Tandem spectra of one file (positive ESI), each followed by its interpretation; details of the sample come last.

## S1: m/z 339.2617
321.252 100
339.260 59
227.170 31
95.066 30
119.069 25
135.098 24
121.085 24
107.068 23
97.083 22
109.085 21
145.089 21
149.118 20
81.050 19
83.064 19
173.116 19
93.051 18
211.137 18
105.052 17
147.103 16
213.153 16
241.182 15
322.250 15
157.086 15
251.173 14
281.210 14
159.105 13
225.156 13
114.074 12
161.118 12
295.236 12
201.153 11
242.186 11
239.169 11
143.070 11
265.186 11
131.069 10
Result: Neutral losses: H2O to 321.252. Fragments with one fitting formula: 161.118 C8H17O3+, 149.118 C7H17O3+. It comes off at 5.8 min.

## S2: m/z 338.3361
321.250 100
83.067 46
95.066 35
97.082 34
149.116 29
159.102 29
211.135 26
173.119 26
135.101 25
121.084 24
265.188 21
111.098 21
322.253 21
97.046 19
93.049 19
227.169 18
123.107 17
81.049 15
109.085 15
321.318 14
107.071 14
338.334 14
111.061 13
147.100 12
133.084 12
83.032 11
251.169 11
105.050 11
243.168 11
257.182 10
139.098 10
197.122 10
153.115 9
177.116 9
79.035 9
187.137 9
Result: Fragments with one fitting formula: 135.101 C6H15O3+, 107.071 C4H11O3+. It comes off at 5.9 min.

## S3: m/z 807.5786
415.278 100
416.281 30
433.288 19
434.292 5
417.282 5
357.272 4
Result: Ion formula probably C48H80NaO8+. A better scan would help confirm this. Much of the strong signal is not assigned to this ion. It comes off at 5.7 min.

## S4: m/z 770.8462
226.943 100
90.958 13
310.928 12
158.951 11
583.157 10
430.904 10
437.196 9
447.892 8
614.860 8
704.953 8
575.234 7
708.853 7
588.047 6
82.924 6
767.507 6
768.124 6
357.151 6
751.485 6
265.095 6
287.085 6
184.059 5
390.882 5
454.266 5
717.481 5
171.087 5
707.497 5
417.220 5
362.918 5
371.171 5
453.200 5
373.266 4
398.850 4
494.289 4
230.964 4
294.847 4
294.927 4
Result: Reads as salt cluster ion (C11H7O18F6Na10+). A better scan would help confirm this. (p = 0.88). It comes off at 6.8 min.

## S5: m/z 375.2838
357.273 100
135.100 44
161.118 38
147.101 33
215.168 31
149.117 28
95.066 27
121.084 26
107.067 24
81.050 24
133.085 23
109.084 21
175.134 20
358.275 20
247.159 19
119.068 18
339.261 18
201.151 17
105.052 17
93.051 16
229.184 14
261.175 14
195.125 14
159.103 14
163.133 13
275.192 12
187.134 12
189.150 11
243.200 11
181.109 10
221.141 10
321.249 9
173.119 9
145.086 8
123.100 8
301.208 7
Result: Neutral losses: H2O to 357.273, 2 H2O to 339.261. Fragments with one fitting formula: 163.133 C8H19O3+, 149.117 C7H17O3+. It comes off at 5.7 min.

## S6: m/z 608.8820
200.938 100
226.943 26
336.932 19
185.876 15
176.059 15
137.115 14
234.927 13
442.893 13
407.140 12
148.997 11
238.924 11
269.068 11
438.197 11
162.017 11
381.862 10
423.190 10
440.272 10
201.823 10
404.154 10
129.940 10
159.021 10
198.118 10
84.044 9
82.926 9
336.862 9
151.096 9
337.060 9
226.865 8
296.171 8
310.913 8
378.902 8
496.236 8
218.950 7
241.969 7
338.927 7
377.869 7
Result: Reads as inorganic or metal-containing ion. A better scan would help confirm this. (p = 0.53). It comes off at 6.3 min.

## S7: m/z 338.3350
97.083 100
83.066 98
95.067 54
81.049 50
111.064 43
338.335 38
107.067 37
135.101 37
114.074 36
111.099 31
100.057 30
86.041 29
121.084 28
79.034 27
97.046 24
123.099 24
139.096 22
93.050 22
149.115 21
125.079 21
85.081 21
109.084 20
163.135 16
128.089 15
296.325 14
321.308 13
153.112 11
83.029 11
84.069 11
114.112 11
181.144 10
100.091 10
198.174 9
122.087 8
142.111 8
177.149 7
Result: Neutral losses: NH3 to 321.308, C2H2O to 296.325. Fragments with one fitting formula: 135.101 C6H15O3+. It comes off at 6.5 min.

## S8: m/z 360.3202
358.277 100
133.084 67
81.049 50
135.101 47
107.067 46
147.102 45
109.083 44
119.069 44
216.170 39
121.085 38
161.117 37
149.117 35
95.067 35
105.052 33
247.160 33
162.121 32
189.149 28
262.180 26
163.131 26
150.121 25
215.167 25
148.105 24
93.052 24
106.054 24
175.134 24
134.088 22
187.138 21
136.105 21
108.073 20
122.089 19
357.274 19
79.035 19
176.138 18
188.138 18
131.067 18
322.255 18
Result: Fragments with one fitting formula: 149.117 C7H17O3+, 147.102 C7H15O3+, 121.085 C5H13O3+. It comes off at 5.9 min.

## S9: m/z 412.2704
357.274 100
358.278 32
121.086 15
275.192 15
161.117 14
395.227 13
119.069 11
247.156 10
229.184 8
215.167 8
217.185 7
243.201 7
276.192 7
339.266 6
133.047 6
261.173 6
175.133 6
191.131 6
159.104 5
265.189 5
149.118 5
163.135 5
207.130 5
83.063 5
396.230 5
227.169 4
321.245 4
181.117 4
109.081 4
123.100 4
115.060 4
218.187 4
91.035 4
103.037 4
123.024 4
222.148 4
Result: Ion formula probably C22H38NO6+. A better scan would help confirm this. Much of the strong signal is not assigned to this ion. It comes off at 5.8 min.

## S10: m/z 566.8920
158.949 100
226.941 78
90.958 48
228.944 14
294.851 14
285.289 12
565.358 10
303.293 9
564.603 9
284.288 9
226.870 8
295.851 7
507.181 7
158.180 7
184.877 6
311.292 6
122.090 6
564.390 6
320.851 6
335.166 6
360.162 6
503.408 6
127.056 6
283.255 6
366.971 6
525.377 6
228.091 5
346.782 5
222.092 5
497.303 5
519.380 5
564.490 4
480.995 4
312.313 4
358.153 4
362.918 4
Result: Reads as inorganic or metal-containing ion. (p = 0.80). It comes off at 6.8 min.

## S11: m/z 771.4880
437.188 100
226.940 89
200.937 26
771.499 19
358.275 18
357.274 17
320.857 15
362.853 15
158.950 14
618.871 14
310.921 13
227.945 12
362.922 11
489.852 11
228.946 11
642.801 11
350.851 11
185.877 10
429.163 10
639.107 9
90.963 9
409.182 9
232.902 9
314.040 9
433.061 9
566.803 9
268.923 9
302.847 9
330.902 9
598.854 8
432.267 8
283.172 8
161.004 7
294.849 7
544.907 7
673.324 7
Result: Ion formula probably C40H72N2O10P+. A better scan would help confirm this. Much of the strong signal is not assigned to this ion. It comes off at 6.6 min.

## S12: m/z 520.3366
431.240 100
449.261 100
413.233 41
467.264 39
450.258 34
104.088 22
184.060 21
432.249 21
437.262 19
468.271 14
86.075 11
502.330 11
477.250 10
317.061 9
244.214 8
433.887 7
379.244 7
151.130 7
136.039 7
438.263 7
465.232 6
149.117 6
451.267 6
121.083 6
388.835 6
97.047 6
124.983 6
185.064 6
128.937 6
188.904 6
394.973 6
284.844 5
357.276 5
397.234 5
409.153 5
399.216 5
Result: Ion formula probably C26H51NO7P+. A better scan would help confirm this. Much of the strong signal is not assigned to this ion. It comes off at 5.9 min.

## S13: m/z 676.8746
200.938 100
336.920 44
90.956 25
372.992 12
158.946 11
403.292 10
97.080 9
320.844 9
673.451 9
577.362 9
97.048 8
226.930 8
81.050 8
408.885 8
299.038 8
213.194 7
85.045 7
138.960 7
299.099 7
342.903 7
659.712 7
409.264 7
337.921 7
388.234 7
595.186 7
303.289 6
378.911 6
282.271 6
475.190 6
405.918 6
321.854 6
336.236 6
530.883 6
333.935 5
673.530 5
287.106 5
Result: Reads as inorganic or metal-containing ion. A better scan would help confirm this. (p = 0.67). It comes off at 6.6 min.

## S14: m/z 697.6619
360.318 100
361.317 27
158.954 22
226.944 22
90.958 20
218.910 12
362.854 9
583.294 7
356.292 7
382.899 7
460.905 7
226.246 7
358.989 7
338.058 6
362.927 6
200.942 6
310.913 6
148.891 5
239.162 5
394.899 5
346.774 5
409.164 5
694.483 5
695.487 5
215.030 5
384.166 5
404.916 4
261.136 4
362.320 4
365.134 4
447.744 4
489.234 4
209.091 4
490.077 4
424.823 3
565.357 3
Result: Ion formula probably C44H86N2NaO2+. A better scan would help confirm this. Much of the strong signal is not assigned to this ion. It comes off at 6.5 min.

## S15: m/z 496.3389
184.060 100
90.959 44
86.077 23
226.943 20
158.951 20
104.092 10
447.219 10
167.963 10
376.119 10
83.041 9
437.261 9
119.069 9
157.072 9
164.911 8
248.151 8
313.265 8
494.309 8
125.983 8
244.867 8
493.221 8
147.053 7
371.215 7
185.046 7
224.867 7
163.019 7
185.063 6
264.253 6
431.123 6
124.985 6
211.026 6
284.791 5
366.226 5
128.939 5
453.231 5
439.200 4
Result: Ion formula probably C24H51NO7P+. (p = 0.66). It comes off at 6.1 min.
Peak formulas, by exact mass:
  184.060 C8H10NO4+
  125.983 C4NO4+
  90.959 CO3P+

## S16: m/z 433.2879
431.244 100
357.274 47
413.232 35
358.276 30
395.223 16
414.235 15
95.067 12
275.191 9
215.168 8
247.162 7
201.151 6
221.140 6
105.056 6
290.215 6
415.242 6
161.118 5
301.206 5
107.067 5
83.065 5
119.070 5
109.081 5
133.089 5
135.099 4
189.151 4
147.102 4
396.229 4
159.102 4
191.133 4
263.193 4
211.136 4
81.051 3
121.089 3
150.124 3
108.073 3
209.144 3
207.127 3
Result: Fragments with one fitting formula: 161.118 C8H17O3+, 105.056 C4H9O3+. It comes off at 5.8 min.

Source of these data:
Instrument: maXis
Strain: Propionibacterium acnes HL030PA1
Time: 72 h anaerobic incubation
Run type: medium control
Medium: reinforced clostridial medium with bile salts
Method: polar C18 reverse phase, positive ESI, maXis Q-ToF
Extract: methanol
Data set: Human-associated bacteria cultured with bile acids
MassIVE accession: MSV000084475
